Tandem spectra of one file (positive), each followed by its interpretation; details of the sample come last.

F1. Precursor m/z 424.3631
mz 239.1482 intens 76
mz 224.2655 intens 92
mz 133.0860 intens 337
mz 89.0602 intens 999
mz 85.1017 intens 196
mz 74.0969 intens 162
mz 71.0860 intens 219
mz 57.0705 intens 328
[M+NH4]+ of C22H46O6; a weak lead is Laureth-5, CCCCCCCCCCCCOCCOCCOCCOCCOCCO or something close to it. RT = 731 s.
Candidates for C22H46O6 [M+NH4]+, with the chance of each: Laureth-5, CCCCCCCCCCCCOCCOCCOCCOCCOCCO, p=67%; CCCCCC(C)CCCCCOCCOCCOCCOCCOCCO, p=7%; CCCCCCCCC(C)CCOCCOCCOCCOCCOCCO, p=6%; CCCCCCC(C)CCCCOCCOCCOCCOCCOCCO, p=3%; something else, p=17%

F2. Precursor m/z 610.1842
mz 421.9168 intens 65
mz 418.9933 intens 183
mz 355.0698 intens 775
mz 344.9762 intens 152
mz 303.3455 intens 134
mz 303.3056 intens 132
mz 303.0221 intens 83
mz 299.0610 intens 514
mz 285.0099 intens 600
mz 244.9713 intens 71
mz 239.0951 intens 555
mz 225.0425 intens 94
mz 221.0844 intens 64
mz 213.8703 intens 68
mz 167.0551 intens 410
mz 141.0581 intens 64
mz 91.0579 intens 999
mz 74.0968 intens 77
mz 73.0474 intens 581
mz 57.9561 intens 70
Reads as siloxane background ion. RT = 733 s

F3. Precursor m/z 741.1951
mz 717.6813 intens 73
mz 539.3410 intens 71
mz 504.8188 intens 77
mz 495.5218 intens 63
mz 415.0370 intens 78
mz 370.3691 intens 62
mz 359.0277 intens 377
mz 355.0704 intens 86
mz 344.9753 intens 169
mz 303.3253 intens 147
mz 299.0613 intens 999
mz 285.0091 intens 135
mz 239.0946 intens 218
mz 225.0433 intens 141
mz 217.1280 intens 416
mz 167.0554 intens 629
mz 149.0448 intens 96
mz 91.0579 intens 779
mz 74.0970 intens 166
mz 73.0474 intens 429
Reads as siloxane background ion. RT = 743 s

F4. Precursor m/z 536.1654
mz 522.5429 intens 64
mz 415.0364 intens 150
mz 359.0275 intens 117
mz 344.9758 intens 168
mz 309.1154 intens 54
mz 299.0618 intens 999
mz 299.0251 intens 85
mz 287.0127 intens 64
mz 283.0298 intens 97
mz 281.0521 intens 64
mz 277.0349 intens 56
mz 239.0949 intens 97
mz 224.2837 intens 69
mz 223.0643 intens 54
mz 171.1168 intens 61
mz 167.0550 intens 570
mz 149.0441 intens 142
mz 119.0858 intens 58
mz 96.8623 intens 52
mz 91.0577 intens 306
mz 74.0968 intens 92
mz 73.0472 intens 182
Reads as siloxane background ion. RT = 743 s

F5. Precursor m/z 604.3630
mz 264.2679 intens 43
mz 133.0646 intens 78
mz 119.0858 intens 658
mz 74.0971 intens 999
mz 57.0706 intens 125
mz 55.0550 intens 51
Low-mass fragments fit 133.0646 C9H9O+, 119.0858 C9H11+, 74.0971 C4H12N+. RT = 748 s

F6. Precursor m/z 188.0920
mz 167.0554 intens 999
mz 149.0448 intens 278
Reads as siloxane background ion. RT = 748 s

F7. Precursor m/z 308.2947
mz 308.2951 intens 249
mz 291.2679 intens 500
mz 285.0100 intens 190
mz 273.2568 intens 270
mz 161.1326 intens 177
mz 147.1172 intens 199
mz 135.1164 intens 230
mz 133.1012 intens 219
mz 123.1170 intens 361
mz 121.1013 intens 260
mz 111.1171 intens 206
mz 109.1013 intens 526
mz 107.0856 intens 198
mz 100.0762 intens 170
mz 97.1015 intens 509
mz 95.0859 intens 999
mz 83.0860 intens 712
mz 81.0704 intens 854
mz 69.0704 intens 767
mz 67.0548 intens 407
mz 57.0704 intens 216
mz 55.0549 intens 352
Mass differences fit NH3 to 291.2679. Tentatively the lipid FA 20:2 amide (C20H37NO, [M+H]+). RT = 761 s

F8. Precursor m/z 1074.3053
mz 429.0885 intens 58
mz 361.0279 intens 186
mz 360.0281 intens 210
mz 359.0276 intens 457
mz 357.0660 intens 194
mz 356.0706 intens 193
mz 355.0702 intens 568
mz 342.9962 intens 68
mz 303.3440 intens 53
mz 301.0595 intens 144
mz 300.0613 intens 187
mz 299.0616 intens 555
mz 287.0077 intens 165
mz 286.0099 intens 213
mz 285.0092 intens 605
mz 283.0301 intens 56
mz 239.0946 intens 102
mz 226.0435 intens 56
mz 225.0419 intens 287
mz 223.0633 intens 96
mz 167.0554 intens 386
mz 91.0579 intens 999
Reads as siloxane background ion. RT = 762 s

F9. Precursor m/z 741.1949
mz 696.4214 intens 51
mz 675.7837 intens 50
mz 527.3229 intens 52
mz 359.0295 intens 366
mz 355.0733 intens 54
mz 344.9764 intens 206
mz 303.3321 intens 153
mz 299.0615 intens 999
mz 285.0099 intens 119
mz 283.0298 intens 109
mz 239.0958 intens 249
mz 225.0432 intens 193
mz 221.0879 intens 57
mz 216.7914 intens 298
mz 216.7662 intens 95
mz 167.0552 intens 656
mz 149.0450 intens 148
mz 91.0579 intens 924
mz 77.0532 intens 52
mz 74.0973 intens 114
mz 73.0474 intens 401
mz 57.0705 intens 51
Reads as siloxane background ion. RT = 765 s

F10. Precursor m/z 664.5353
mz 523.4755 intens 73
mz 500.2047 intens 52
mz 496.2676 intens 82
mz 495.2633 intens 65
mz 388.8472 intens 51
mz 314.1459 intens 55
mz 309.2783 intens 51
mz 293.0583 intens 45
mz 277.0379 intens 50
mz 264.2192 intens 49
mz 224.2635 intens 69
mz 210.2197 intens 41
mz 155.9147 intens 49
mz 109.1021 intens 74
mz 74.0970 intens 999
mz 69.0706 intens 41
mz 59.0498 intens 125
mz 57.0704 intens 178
Low-mass fragments fit 74.0970 C4H12N+, 57.0704 C4H9+. RT = 776 s

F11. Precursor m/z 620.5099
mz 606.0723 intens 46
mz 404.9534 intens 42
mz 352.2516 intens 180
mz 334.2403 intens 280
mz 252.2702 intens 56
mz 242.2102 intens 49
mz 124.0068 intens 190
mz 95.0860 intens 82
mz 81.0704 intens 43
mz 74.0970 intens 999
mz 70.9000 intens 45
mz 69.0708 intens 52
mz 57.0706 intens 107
Low-mass fragments fit 95.0860 C7H11+, 74.0970 C4H12N+. RT = 777 s

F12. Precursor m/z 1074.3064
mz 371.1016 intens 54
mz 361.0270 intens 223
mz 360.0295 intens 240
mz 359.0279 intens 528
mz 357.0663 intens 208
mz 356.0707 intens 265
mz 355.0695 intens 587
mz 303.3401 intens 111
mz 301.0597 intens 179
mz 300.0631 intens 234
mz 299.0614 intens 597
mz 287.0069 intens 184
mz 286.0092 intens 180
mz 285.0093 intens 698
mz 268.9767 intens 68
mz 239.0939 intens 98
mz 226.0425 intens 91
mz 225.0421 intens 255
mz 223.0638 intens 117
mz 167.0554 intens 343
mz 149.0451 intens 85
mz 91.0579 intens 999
Reads as siloxane background ion. RT = 793 s

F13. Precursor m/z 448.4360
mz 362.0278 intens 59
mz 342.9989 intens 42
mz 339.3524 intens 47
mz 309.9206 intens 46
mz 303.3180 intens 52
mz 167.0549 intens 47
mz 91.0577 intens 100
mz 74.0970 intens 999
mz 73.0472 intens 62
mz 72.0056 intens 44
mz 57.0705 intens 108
Low-mass fragments fit 74.0970 C4H12N+, 57.0705 C4H9+. RT = 806 s

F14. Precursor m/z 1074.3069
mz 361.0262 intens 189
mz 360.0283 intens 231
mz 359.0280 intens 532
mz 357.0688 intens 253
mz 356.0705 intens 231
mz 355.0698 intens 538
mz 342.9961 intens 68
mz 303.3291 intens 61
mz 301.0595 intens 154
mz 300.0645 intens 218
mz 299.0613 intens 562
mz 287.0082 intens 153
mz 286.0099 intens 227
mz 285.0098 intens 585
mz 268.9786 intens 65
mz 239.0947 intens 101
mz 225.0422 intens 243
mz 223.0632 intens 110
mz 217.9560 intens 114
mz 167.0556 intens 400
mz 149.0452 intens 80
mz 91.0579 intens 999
Reads as siloxane background ion. RT = 817 s

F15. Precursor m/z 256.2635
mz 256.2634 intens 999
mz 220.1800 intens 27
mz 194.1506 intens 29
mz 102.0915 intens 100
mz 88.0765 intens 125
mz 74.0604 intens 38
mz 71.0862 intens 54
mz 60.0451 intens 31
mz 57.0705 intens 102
Likely Palmitamide, CCCCCCCCCCCCCCCC(N)=O or a close isomer (C16H33NO, [M+H]+). Likely class: Fatty Acyls. RT = 820 s.
Candidates for C16H33NO [M+H]+, with the chance of each: Palmitamide, CCCCCCCCCCCCCCCC(N)=O, p=83%; something else, p=17%

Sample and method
Source: Tolypothrix tenuis SAG 94.79
Instrument: Q Exactive HF
Sample: extract: solid phase extraction; setting: shaking flask culture; material: culture supernatant
Title: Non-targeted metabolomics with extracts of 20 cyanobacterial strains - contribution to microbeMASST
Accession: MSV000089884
